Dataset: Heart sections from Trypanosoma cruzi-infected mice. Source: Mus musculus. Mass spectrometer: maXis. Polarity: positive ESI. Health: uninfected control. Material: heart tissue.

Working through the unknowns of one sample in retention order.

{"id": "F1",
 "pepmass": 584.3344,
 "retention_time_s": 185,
 "ms2": [[86.098,49],[98.986,9],[104.109,31],[125.002,44],[143.011,3],[184.076,100,"C12H10NO+"],[185.079,7],[566.324,16,"C30H49NO7P+ (H2O lost)"],[584.338,4,"C30H51NO8P+ (precursor)"]]}
Result: Tentatively the lipid LPC 22:6;O (C30H50NO8P, [M+H]+). Confidence 0.58.

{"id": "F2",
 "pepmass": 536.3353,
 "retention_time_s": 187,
 "ms2": [[86.099,53],[87.100,4],[98.987,8],[104.109,32],[125.001,42,"C2H6O4P+"],[184.075,100],[185.079,5],[536.339,9,"C26H51NO8P+ (precursor)"]]}
Result: C26H51NO8P+; most likely C26H50NO8P as [M+H]+. No structure assigned. Class: Glycerophospholipids. Confidence 0.99.

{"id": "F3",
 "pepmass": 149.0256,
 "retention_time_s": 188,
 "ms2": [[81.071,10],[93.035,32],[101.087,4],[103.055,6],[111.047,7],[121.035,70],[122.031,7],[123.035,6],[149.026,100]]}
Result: No confident match or formula.

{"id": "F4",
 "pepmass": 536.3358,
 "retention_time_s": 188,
 "ms2": [[86.099,50],[98.986,9,"H4O4P+"],[104.109,38],[125.001,41,"C2H6O4P+"],[143.012,4],[184.075,100,"C12H10NO+"],[185.079,5],[536.337,12,"C26H51NO8P+ (precursor)"]]}
Result: C26H51NO8P+; most likely C26H50NO8P as [M+H]+. No structure assigned. Class: Glycerophospholipids. Confidence 0.99.

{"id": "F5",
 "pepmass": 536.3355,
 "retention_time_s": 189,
 "ms2": [[81.070,4],[86.099,64],[98.986,5],[104.110,37],[105.114,5],[125.001,54,"C2H6O4P+"],[143.012,7],[184.075,100],[185.079,8],[536.337,12,"C26H51NO8P+ (precursor)"]]}
Result: C26H51NO8P+; most likely C26H50NO8P as [M+H]+. No structure assigned. Class: Glycerophospholipids. Confidence 0.99.

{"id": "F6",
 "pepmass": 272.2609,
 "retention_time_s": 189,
 "ms2": [[79.056,7],[91.056,12],[121.028,7],[147.107,7],[160.951,7],[169.086,7],[226.255,100,"C15H32N+ (CH2O2 lost)"],[227.252,14],[239.058,9],[240.050,8]]}
Result: C16H34NO2+; most likely C16H33NO2 as [M+H]+. No structure assigned. A better scan would help confirm this. Confidence 0.71.

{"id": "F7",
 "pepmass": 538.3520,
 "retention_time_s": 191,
 "ms2": [[86.099,51],[98.986,5,"H4O4P+"],[104.109,34],[125.001,45,"C2H6O4P+"],[184.076,100,"C12H10NO+"],[185.080,8],[258.112,5],[536.339,8],[538.353,11,"C26H53NO8P+ (precursor)"]]}
Result: C26H53NO8P+; most likely C26H52NO8P as [M+H]+. No structure assigned. Class: Glycerophospholipids. Confidence 0.98.

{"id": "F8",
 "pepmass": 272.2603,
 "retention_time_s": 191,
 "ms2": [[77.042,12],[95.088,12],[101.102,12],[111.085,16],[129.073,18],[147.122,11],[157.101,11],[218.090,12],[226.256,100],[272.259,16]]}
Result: The ion is C16H34NO2+. A better scan would help confirm this.

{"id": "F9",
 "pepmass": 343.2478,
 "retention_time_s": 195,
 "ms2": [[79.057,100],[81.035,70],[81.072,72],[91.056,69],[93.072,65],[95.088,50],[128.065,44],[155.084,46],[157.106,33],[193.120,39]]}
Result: Low-mass fragments fit 93.072 C7H9+.

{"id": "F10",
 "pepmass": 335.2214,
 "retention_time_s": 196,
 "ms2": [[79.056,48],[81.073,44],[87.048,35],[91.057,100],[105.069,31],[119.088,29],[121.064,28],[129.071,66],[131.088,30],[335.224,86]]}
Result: The ion is C20H31O4+. Much of the strong signal is not assigned to this ion.

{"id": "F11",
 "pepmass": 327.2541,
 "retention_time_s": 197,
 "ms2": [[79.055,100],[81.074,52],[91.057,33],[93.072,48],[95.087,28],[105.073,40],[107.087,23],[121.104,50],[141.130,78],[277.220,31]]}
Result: Ion formula probably C19H35O4+. Much of the strong signal is not assigned to this ion.

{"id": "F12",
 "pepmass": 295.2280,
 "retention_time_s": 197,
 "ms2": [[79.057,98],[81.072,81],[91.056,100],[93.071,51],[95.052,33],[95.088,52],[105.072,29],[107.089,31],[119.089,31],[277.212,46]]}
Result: The ion is C18H31O3+. Much of the strong signal is not assigned to this ion.

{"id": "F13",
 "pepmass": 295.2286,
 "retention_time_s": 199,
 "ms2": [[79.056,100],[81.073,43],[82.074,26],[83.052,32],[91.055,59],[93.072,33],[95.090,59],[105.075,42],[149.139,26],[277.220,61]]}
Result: Ion formula probably C18H31O3+. Much of the strong signal is not assigned to this ion.

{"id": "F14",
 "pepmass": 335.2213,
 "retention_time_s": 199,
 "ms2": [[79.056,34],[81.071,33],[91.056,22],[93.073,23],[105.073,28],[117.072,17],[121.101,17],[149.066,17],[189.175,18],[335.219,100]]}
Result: C20H31O4+; most likely C20H30O4 as [M+H]+. No structure assigned.

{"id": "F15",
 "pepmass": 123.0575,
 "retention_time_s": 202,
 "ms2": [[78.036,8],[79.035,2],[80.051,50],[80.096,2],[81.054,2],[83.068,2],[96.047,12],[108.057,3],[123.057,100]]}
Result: Losses from the precursor: HCN to 96.047, HNCO to 80.051, CH3NO to 78.036. Low-mass fragments fit 80.051 C5H6N+.

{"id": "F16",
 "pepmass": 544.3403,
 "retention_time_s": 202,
 "ms2": [[86.098,54],[87.103,5],[91.057,3],[98.986,6],[104.109,34],[125.002,47],[184.076,100,"C12H10NO+"],[185.077,5],[483.252,8],[544.340,19,"C28H51NO7P+ (precursor)"]]}
Result: Tentatively the lipid LPC 20:4 (C28H50NO7P, [M+H]+). Confidence 0.61.

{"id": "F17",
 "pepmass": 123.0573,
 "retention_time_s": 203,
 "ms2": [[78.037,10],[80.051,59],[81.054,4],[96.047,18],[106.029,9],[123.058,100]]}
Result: Losses from the precursor: HCN to 96.047, HNCO to 80.051, CH3NO to 78.037. Low-mass fragments fit 80.051 C5H6N+.

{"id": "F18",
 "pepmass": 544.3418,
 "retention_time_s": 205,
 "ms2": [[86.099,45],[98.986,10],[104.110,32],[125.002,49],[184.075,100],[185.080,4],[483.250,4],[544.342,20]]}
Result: Tentatively the lipid LPC 20:4 (C28H50NO7P, [M+H]+). Confidence 0.61.

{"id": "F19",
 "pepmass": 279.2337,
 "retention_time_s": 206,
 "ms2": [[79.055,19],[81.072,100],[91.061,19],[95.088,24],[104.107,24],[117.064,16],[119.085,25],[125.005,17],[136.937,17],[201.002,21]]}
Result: The ion is C18H31O2+. A better scan would help confirm this. Much of the strong signal is not assigned to this ion.

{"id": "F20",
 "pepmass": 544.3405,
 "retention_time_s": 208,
 "ms2": [[79.055,4,"C6H7+"],[86.099,54],[87.101,4],[91.056,6],[98.987,7],[104.109,51],[125.003,45],[146.985,5,"C4H4O4P+"],[184.076,100,"C12H10NO+"],[544.341,12,"C28H51NO7P+ (precursor)"]]}
Result: Tentatively the lipid LPC 20:4 (C28H50NO7P, [M+H]+). Confidence 0.60.

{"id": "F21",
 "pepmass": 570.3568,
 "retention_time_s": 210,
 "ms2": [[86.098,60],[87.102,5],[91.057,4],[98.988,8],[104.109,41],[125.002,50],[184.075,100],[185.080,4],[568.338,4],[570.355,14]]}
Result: The ion is C30H53NO7P+. Class: Glycerophospholipids. Confidence 1.00.

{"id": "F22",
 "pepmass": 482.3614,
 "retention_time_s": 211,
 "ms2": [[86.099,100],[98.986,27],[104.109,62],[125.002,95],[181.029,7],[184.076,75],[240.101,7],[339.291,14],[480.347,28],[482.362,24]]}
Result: Likely the lipid LPC O-16:0 (C24H52NO6P, [M+H]+).

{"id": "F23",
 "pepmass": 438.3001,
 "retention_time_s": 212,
 "ms2": [[84.085,26],[87.047,15],[98.986,20],[115.075,15,"C6H11O2+"],[184.074,10],[266.285,100,"C18H36N+ (C3H9O6P lost)"],[267.288,36],[284.299,21],[364.266,18],[438.306,27]]}
Result: C21H45NO6P+; most likely C21H44NO6P as [M+H]+. No structure assigned. Class: Glycerophospholipids. Confidence 0.76.

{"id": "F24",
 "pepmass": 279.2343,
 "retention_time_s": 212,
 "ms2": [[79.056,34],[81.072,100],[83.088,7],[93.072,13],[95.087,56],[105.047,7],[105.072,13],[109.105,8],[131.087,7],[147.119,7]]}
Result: The ion is C18H31O2+. A better scan would help confirm this. Much of the strong signal is not assigned to this ion.

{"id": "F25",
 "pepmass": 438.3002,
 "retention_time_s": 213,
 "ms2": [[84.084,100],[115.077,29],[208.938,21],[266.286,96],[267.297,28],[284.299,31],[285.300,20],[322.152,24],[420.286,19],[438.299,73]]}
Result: The ion is C21H45NO6P+. A better scan would help confirm this.

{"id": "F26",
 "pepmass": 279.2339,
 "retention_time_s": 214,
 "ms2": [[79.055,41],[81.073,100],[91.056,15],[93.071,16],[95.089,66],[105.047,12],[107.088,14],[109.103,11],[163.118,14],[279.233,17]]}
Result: The ion is C18H31O2+. A better scan would help confirm this. Much of the strong signal is not assigned to this ion.

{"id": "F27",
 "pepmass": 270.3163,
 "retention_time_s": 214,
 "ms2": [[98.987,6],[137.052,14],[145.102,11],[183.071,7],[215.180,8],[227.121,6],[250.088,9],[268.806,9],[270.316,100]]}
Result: Ion formula probably C18H40N+.

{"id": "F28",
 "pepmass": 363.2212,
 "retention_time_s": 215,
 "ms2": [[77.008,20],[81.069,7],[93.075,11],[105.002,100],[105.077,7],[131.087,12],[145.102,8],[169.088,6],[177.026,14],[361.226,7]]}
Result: Ion formula probably C18H35O5S+. A better scan would help confirm this. Much of the strong signal is not assigned to this ion.

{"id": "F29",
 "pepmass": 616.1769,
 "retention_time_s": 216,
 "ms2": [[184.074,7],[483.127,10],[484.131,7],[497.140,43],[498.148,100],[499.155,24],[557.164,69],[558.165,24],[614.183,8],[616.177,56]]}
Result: Formula candidates: C28H30N3O13+ (score 0.20, explains 96%).

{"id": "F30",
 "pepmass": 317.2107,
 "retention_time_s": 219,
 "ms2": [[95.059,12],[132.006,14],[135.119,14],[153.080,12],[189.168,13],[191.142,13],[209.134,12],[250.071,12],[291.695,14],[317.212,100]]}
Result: Ion formula probably C20H29O3+. A better scan would help confirm this. Much of the strong signal is not assigned to this ion.

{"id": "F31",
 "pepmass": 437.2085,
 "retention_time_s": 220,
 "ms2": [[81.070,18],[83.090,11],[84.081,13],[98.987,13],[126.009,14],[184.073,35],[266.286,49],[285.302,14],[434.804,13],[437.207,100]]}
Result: Low-mass fragments fit 84.081 C5H10N+, 81.070 C6H9+. Commonly read as 84.081 (lysine or pipecolate immonium), though other structures fit.

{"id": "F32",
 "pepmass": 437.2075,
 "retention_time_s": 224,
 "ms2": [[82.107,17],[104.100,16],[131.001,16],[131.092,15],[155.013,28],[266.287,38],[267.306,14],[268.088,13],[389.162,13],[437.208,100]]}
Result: Unknown.

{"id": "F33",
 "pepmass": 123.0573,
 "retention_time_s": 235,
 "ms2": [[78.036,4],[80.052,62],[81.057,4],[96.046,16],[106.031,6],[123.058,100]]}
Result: Losses from the precursor: NH3 to 106.031, HCN to 96.046, HNCO to 80.052. Low-mass fragments fit 96.046 C5H6NO+.

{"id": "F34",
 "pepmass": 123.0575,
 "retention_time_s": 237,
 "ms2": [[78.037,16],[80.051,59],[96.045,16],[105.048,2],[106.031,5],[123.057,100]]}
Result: Losses from the precursor: HCN to 96.045, HNCO to 80.051, CH3NO to 78.037. Low-mass fragments fit 80.051 C5H6N+.
